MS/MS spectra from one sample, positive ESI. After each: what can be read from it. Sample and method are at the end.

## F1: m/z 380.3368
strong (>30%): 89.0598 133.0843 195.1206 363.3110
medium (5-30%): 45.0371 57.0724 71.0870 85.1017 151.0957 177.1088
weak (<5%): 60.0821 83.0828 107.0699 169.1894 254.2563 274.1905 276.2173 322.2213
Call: Tentatively 3,6,9,12-Tetraoxatetracosan-1-ol, CCCCCCCCCCCCOCCOCCOCCOCCO or a related isomer (C20H42O5, [M+NH4]+). Likely class: Organooxygen compounds. This scan alone may not settle the call. Observed at 8.1 min.
Assigned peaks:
  85.1017 C6H13+
  151.0957 C6H15O4+
  363.3110 C20H43O5+ (NH3 lost)
Candidates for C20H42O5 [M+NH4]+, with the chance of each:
  3,6,9,12-Tetraoxatetracosan-1-ol, CCCCCCCCCCCCOCCOCCOCCOCCO 0.59
  2-[2-[2-(2-dodecan-2-yloxyethoxy)ethoxy]ethoxy]ethanol, CCCCCCCCCCC(C)OCCOCCOCCOCCO 0.07
  2-[2-[2-(2-dodecan-3-yloxyethoxy)ethoxy]ethoxy]ethanol, CCCCCCCCCC(CC)OCCOCCOCCOCCO 0.05
  not listed 0.29

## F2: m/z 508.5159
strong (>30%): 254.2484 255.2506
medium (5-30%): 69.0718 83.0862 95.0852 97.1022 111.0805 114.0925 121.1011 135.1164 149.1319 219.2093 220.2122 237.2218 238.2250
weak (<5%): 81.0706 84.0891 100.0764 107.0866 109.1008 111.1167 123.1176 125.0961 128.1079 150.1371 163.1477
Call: By mass alone: 121.1011 C9H13+, 114.0925 C6H12NO+, 97.1022 C7H13+, 83.0862 C6H11+. No confident formula. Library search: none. Observed at 8.1 min.

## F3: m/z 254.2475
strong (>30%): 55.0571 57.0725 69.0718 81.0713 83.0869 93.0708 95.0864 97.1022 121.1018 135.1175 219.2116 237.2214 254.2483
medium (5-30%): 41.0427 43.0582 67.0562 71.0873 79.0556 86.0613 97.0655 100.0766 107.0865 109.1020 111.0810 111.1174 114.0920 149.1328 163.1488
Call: Ion formula C16H32NO+; adduct and structure open. Observed at 8.2 min.
Assigned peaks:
  79.0556 C6H7+
  81.0713 C6H9+
  83.0869 C6H11+
  86.0613 C4H8NO+
  93.0708 C7H9+
  95.0864 C7H11+
  97.0655 C6H9O+
  97.1022 C7H13+
  100.0766 C5H10NO+
  107.0865 C8H11+
  109.1020 C8H13+
  111.0810 C7H11O+
  111.1174 C8H15+
  114.0920 C6H12NO+
  121.1018 C9H13+
  135.1175 C10H15+
  219.2116 C16H27+ (H2O + NH3 lost)
  237.2214 C16H29O+ (NH3 lost)
  254.2483 C16H32NO+ (precursor)

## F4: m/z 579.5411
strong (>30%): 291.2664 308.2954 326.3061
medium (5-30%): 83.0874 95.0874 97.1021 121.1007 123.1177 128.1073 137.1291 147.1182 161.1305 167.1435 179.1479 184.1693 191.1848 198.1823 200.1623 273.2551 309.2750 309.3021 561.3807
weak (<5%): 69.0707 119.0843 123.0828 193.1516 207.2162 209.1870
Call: By mass alone: 123.1177 C9H15+, 97.1021 C7H13+. Ranked ion formulas (unconfirmed): C36H71N2O3+, score 0.10. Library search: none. Observed at 8.2 min.

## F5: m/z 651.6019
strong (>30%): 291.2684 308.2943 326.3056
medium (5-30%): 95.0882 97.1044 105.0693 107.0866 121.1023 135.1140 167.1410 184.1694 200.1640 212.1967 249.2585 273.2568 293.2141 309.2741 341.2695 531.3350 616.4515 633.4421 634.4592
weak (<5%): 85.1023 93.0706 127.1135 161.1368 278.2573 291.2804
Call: Ion formula probably C40H79N2O4+. Observed at 8.2 min.
Assigned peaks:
  85.1023 C6H13+
  93.0706 C7H9+
  105.0693 C8H9+
  107.0866 C8H11+
  121.1023 C9H13+
  135.1140 C5H15N2O2+
  184.1694 C11H22NO+
  200.1640 C11H22NO2+
  249.2585 C18H33+
  273.2568 C20H33+
  291.2684 C20H35O+
  308.2943 C20H38NO+
  326.3056 C20H40NO2+
  341.2695 C20H37O4+

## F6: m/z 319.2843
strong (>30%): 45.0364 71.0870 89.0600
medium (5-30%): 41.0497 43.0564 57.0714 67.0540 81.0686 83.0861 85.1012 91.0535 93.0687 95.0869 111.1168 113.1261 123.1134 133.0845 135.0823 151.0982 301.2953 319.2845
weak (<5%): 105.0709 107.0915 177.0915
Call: Likely Triethylene Glycol Monododecyl Ether, CCCCCCCCCCCCOCCOCCOCCO or a close isomer (C18H38O4, [M+H]+). Likely class: Organooxygen compounds. Observed at 8.2 min.
Assigned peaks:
  67.0540 C5H7+
  81.0686 C6H9+
  83.0861 C6H11+
  85.1012 C6H13+
  91.0535 C7H7+
  93.0687 C7H9+
  95.0869 C7H11+
  111.1168 C8H15+
  319.2845 C18H39O4+ (precursor)
Candidates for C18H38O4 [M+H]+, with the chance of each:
  Triethylene Glycol Monododecyl Ether, CCCCCCCCCCCCOCCOCCOCCO 0.77
  2-[2-[2-(3-methylundecoxy)ethoxy]ethoxy]ethanol, CCCCCCCCC(C)CCOCCOCCOCCO 0.04
  2-[2-[2-(5-methylundecoxy)ethoxy]ethoxy]ethanol, CCCCCCC(C)CCCCOCCOCCOCCO 0.04
  not listed 0.15

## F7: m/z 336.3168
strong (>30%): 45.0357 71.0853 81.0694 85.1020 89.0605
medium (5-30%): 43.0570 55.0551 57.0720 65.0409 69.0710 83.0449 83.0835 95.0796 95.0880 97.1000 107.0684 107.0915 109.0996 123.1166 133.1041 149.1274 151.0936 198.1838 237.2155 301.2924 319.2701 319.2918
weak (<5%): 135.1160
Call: Precursor loses NH3 to 319.2918. By mass alone: 97.1000 C7H13+, 89.0605 C4H9O2+, 85.1020 C6H13+, 71.0853 C5H11+, 69.0710 C5H9+, 55.0551 C4H7+. No confident formula. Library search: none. Observed at 8.2 min.

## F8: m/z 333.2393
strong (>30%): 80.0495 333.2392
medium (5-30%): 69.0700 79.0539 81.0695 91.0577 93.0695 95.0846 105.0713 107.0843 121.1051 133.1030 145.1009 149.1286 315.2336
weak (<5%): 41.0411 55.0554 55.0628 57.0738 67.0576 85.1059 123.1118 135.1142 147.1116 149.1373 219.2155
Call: Ion formula C19H34NaO3+; adduct and structure open. This ion alone may not settle the call. Observed at 8.2 min.
Assigned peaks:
  55.0554 C4H7+
  69.0700 C5H9+
  79.0539 C6H7+
  81.0695 C6H9+
  93.0695 C7H9+
  95.0846 C7H11+
  105.0713 C8H9+
  145.1009 C11H13+
  333.2392 C19H34NaO3+ (precursor)

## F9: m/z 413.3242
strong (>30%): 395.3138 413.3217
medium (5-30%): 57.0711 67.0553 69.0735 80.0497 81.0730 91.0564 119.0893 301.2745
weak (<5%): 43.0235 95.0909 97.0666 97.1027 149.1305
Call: Precursor loses H2O to 395.3138. By mass alone: 80.0497 C5H6N+, 67.0553 C5H7+, 57.0711 C4H9+. No confident formula. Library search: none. Observed at 8.2 min.

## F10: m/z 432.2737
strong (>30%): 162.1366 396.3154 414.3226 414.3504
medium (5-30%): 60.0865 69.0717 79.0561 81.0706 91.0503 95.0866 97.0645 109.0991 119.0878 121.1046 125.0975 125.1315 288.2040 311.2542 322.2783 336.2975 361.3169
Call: Ion formula probably C25H38NO5+. This ion alone may not settle the call. Much of the strong signal is not assigned to this ion. Observed at 8.2 min.

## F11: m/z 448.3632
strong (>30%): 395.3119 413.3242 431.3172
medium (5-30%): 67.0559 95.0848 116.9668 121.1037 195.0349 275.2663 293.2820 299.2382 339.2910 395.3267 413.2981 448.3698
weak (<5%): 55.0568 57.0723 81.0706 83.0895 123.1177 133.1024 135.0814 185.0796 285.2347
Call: Tentatively Sorbitan stearate, CCCCCCCCCCCCCCCCCC(=O)OCC(O)C1OCC(O)C1O or a related isomer (C24H46O6, [M+NH4]+). This scan alone may not settle the call. Observed at 8.2 min.
Assigned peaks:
  95.0848 C7H11+
  339.2910 C21H39O3+
  395.3119 C24H43O4+ (2 H2O + NH3 lost)
  413.3242 C24H45O5+ (H2O + NH3 lost)
Candidates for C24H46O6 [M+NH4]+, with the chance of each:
  Sorbitan stearate, CCCCCCCCCCCCCCCCCC(=O)OCC(O)C1OCC(O)C1O 0.57
  Diglyceryl monooleate, CCCCCCCCC=CCCCCCCCC(=O)OCC(O)COCC(O)CO 0.04
  not listed 0.39

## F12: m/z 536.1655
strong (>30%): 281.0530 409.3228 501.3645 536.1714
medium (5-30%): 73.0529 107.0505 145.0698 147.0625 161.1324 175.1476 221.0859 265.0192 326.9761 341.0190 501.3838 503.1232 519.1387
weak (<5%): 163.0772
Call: Precursor loses NH3 to 519.1387. By mass alone: 161.1324 C12H17+. No confident formula. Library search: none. Observed at 8.2 min.

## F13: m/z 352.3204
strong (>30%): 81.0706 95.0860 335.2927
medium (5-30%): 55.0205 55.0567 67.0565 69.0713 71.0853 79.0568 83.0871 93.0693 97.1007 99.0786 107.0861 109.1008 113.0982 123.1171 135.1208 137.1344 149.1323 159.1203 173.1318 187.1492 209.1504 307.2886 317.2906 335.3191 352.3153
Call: Ion C22H42NO2+, likely [M+NH4]+ of C22H38O2; structure open. Likely class: Fatty Acyls. Observed at 8.2 min.
Assigned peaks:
  69.0713 C5H9+
  71.0853 C5H11+
  81.0706 C6H9+
  93.0693 C7H9+
  95.0860 C7H11+
  97.1007 C7H13+
  107.0861 C8H11+
  109.1008 C8H13+
  123.1171 C9H15+
  149.1323 C11H17+
  173.1318 C13H17+
  187.1492 C14H19+
  335.2927 C22H39O2+ (NH3 lost)

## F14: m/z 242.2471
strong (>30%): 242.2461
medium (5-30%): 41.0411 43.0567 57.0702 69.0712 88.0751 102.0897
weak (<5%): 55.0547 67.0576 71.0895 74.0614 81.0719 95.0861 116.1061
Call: Ion formula C15H32NO+; adduct and structure open. This scan alone may not settle the call. Observed at 8.2 min.

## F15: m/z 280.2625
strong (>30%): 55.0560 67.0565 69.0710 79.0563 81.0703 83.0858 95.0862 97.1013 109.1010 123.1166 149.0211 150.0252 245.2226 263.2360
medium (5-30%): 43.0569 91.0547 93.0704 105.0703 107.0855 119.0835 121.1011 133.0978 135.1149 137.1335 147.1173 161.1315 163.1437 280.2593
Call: Ion formula C18H34NO+; adduct and structure open. Likely class: Fatty Acyls. Observed at 8.2 min.
Assigned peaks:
  69.0710 C5H9+
  81.0703 C6H9+
  83.0858 C6H11+
  91.0547 C7H7+
  93.0704 C7H9+
  95.0862 C7H11+
  97.1013 C7H13+
  105.0703 C8H9+
  107.0855 C8H11+
  109.1010 C8H13+
  121.1011 C9H13+
  123.1166 C9H15+
  137.1335 C10H17+
  147.1173 C11H15+
  263.2360 C18H31O+ (NH3 lost)

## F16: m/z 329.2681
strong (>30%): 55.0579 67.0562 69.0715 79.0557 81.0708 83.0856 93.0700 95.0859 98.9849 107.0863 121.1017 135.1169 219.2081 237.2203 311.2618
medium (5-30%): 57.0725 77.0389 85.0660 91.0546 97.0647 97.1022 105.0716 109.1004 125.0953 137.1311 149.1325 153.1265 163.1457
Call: Ion formula C19H37O4+; adduct and structure open. Likely class: Glycerolipids. Observed at 8.2 min.
Assigned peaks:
  77.0389 C6H5+
  79.0557 C6H7+
  81.0708 C6H9+
  83.0856 C6H11+
  85.0660 C5H9O+
  91.0546 C7H7+
  93.0700 C7H9+
  95.0859 C7H11+
  97.0647 C6H9O+
  97.1022 C7H13+
  107.0863 C8H11+
  109.1004 C8H13+
  121.1017 C9H13+
  125.0953 C8H13O+
  135.1169 C10H15+
  137.1311 C10H17+
  149.1325 C11H17+
  153.1265 C10H17O+
  237.2203 C16H29O+ (C3H8O3 lost)

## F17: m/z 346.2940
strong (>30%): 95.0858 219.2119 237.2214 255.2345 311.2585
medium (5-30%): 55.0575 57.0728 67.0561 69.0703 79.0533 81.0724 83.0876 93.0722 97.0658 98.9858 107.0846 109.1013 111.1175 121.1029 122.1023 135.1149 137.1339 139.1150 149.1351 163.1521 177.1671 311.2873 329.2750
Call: Ion C19H40NO4+, likely [M+NH4]+ of C19H36O4; structure open. Likely class: Glycerolipids. Observed at 8.2 min.
Assigned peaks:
  69.0703 C5H9+
  79.0533 C6H7+
  95.0858 C7H11+
  97.0658 C6H9O+
  107.0846 C8H11+
  109.1013 C8H13+
  111.1175 C8H15+
  137.1339 C10H17+
  219.2119 C16H27+
  237.2214 C16H29O+
  311.2585 C19H35O3+ (H2O + NH3 lost)

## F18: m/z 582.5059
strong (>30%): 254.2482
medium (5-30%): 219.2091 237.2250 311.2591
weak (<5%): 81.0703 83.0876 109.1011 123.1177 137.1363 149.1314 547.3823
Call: Ion formula probably C35H68NO5+. This scan alone may not settle the call. Observed at 8.2 min.
Assigned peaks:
  109.1011 C8H13+
  123.1177 C9H15+
  219.2091 C16H27+
  254.2482 C16H32NO+
  311.2591 C19H35O3+

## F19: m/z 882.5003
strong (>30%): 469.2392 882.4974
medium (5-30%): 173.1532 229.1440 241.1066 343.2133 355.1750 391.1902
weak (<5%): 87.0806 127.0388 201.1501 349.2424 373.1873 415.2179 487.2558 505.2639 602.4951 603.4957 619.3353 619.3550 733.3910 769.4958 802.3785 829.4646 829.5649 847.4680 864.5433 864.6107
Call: Ion formula probably C42H76NO18+. Observed at 8.3 min.
Assigned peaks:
  87.0806 C5H11O+
  127.0388 C6H7O3+
  173.1532 C10H21O2+
  201.1501 C11H21O3+
  229.1440 C12H21O4+
  241.1066 C12H17O5+
  343.2133 C18H31O6+
  355.1750 C18H27O7+
  373.1873 C18H29O8+
  391.1902 C25H27O4+
  415.2179 C17H35O11+
  487.2558 C24H39O10+
  505.2639 C24H41O11+
  603.4957 C38H67O5+
  619.3353 C30H51O13+
  619.3550 C27H55O15+
  733.3910 C32H61O18+
  769.4958 C38H73O15+
  847.4680 C42H71O17+ (H2O + NH3 lost)
  882.4974 C42H76NO18+ (precursor)

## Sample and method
Source given for the study: unidentified soil organisms
Mass spectrometer: TripleTOF 5600
Study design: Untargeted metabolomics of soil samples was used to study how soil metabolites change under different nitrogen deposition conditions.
Material: soil
Method: positive mode, TripleTOF 5600
Study: Nitrogen deposition soil samples
MassIVE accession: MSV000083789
